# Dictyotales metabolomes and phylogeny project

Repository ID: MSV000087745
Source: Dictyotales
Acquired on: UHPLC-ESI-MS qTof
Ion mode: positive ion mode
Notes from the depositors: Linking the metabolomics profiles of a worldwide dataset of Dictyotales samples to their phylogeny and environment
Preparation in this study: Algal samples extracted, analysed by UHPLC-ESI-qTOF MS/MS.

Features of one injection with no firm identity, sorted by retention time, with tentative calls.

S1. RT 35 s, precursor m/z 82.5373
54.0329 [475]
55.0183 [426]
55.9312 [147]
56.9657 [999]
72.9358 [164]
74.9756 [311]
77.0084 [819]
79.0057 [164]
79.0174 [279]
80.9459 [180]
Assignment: No annotation.

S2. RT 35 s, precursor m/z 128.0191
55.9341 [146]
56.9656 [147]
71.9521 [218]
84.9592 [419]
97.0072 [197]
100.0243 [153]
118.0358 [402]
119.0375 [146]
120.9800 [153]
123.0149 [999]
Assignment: Precursor loses CO to 100.0243.

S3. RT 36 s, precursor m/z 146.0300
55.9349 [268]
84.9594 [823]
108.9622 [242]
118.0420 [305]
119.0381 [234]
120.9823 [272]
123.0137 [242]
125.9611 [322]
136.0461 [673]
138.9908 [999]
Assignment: Unassigned.

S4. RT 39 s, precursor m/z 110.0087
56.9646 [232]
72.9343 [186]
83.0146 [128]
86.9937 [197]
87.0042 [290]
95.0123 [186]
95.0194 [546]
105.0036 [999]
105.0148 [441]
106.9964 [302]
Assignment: Probably not a sample metabolite as such: magnesium adduct ion, MgC3H4NO2+. A better scan would help confirm this. (p = 0.94)

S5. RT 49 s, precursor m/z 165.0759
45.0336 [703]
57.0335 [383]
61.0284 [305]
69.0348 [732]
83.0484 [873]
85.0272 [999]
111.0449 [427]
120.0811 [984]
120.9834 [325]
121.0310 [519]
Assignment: Precursor loses 3 H2O to 111.0449. Low-mass fragments fit 61.0284 C2H5O2+, 57.0335 C3H5O+, 45.0336 C2H5O+.

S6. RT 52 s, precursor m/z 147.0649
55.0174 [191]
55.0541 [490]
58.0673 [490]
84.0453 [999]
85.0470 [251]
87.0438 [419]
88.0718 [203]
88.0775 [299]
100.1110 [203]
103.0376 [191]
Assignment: The ion is C6H11O4+. Some main peaks are unassigned, so the spectrum may be mixed.

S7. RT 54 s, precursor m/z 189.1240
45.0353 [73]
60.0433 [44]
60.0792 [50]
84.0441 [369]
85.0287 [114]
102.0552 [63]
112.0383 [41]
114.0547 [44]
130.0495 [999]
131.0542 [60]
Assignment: Best ion formula, uncertain: C8H17N2O3+. This spectrum alone may not be enough to confirm it. (p = 0.65).
Structure candidates for C8H16N2O3 [M]+, most likely first: DIBOA tetrahexose, C[N+](C)(C)C(CCC(N)=O)C(=O)[O-] 0.20 | something else 0.80
Annotated peaks: 84.0441 C4H6NO+ | 85.0287 C4H5O2+ | 102.0552 C4H8NO2+ | 114.0547 C5H8NO2+ | 130.0495 C5H8NO3+

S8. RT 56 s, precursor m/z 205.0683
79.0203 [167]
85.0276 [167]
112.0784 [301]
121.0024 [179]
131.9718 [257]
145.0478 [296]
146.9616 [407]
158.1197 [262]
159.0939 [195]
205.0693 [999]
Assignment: Best ion formula, uncertain: C6H14NaO6+. A better scan would help confirm this. Some main peaks are unassigned, so the spectrum may be mixed.
